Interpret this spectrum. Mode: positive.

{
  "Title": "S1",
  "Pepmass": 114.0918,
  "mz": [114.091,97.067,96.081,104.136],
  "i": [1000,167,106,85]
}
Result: Losses from the precursor: NH3 to 97.067, H2O to 96.081. C6H12NO+; most likely C6H11NO as [M+H]+. No structure assigned. Elutes at 2.0 min.

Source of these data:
Sample origin: Homo sapiens
MS platform: maXis
Study design: Human gastrointestinal mucosal biopsies and stool were profiled by untargeted LC-MS metabolomics. Aqueous and organic extraction fractions were measured separately.
Run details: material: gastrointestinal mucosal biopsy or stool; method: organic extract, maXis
Dataset: Human dataset
